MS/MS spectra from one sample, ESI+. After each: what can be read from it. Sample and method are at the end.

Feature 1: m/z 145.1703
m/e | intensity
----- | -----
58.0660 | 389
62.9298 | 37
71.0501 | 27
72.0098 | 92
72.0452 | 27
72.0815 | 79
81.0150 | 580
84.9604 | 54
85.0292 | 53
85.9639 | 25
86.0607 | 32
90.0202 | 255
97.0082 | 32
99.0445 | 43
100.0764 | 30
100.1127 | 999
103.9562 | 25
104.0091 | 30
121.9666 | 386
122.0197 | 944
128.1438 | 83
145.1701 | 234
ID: Ion C8H21N2+, likely [M+H]+ of C8H20N2; structure open. Much of the strong signal is not assigned to this ion. RT = 427 s

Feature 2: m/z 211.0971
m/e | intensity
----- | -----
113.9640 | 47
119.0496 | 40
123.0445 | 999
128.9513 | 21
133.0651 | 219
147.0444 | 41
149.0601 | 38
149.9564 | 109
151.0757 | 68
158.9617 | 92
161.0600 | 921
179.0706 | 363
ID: Ion C11H15O4+, likely [M+H]+ of C11H14O4; structure open. RT = 466 s.
Peak formulas, by exact mass: 119.0496 = C8H7O+ | 123.0445 = C7H7O2+ | 133.0651 = C9H9O+ | 147.0444 = C9H7O2+ | 151.0757 = C9H11O2+ | 161.0600 = C10H9O2+ | 179.0706 = C10H11O3+
Possible structures for C11H14O4 [M+H]+ (probability): 0.16 methyl 4-(3,4-dihydroxyphenyl)butanoate, COC(=O)CCCc1ccc(O)c(O)c1 | 0.84 other

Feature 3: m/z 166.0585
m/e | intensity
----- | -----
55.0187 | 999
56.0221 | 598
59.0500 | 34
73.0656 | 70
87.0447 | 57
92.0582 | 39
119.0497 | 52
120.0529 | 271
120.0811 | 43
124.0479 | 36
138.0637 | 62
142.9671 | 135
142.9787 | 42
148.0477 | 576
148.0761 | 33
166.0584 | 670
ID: The ion is C9H9O3+. The selected precursor is its M+1 isotope peak. RT = 499 s

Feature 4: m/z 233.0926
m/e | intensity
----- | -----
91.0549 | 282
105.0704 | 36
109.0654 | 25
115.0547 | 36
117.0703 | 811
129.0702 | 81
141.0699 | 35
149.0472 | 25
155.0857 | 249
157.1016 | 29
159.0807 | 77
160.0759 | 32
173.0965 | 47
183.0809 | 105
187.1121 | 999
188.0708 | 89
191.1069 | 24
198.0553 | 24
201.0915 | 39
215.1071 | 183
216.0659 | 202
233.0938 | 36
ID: Best ion formula, uncertain: C12H13N2O3+. RT = 462 s

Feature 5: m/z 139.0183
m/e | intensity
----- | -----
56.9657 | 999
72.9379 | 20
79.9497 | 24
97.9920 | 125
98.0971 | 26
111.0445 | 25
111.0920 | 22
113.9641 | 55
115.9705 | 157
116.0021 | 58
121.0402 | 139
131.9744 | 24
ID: Reads as calcium adduct ion (CaC4H7N2O+). A better scan would help confirm this. RT = 434 s

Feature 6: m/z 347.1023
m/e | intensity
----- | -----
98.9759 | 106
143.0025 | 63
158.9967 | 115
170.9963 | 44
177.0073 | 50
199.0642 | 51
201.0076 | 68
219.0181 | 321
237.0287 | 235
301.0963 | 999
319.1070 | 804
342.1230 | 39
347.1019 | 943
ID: Likely metal adduct ion. RT = 490 s

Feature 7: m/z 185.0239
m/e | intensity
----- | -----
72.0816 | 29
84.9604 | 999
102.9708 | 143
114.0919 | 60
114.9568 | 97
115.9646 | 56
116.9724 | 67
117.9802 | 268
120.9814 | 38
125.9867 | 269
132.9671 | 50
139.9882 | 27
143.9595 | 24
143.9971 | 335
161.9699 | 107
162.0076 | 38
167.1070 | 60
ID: Likely inorganic or metal-containing ion. RT = 454 s

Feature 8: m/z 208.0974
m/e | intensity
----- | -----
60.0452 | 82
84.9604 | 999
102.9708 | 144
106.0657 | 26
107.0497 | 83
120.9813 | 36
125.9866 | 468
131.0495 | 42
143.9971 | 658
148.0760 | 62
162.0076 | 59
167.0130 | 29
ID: Reads as calcium adduct ion (CaC5H18N3O3+). RT = 447 s

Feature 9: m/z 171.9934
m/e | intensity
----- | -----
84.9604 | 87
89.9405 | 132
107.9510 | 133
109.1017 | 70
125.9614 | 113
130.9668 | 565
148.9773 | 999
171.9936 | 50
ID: Likely inorganic or metal-containing ion. RT = 423 s

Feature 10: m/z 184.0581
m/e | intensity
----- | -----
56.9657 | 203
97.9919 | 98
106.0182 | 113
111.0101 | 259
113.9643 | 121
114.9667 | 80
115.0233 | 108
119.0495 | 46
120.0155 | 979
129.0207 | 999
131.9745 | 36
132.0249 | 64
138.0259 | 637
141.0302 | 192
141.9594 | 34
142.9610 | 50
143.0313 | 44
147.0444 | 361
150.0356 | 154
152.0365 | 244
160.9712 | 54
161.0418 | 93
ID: Best ion formula, uncertain: C6H11NNaO4+. This spectrum alone may not be enough to confirm it. Much of the strong signal is not assigned to this ion. RT = 500 s

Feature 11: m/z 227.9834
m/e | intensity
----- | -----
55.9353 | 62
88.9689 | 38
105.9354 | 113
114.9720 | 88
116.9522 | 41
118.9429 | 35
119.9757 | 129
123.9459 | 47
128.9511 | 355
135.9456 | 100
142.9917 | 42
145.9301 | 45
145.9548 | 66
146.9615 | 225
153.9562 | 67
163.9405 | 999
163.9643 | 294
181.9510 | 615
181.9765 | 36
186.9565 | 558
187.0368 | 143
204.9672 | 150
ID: Likely inorganic or metal-containing ion. RT = 480 s

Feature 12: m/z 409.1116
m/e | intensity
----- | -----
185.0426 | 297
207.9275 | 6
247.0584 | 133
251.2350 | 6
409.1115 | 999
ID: Ion C17H22NaO10+, likely [M+Na]+ of C17H22O10; structure open. RT = 444 s.
Peak formulas, by exact mass: 185.0426 = C6H10NaO5+ | 247.0584 = C11H12NaO5+ | 409.1115 = C17H22NaO10+ precursor
Possible structures for C17H22O10 [M+Na]+ (probability): 0.06 COc1cc(C=CC(=O)O)c(OC2OC(CO)C(O)C(O)C2O)cc1OC | 0.04 COOc1ccc(C=CC(=O)OC2OC(CO)C(O)C(O)C2O)cc1OC | 0.90 other

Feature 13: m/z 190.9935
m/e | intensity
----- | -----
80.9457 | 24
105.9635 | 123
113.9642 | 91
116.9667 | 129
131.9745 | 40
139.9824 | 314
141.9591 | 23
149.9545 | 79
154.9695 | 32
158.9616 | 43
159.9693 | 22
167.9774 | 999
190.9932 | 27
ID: Likely inorganic or metal-containing ion. RT = 462 s

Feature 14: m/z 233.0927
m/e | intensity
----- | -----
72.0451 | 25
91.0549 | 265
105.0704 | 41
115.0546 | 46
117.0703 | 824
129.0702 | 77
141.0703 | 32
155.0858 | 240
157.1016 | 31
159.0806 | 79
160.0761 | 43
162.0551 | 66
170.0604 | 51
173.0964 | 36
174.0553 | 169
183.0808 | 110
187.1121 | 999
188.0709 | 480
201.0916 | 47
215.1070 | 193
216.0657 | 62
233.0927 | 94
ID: Best ion formula, uncertain: C12H13N2O3+. RT = 403 s.
Peak formulas, by exact mass: 91.0549 = C7H7+ | 105.0704 = C8H9+ | 115.0546 = C9H7+ | 117.0703 = C9H9+ | 129.0702 = C10H9+ | 159.0806 = C11H11O+ | 160.0761 = C10H10NO+ | 162.0551 = C9H8NO2+ | 170.0604 = C11H8NO+ | 174.0553 = C10H8NO2+ | 188.0709 = C11H10NO2+ | 216.0657 = C12H10NO3+ | 233.0927 = C12H13N2O3+ precursor

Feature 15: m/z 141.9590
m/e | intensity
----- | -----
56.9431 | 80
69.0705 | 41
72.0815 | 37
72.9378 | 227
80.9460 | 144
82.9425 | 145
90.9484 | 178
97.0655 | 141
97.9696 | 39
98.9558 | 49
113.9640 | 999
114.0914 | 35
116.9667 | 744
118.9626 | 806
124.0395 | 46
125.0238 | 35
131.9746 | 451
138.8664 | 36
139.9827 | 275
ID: Likely inorganic or metal-containing ion. RT = 415 s

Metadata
Source: Piper betle
MS platform: Q Exactive
Material: leaf
Study: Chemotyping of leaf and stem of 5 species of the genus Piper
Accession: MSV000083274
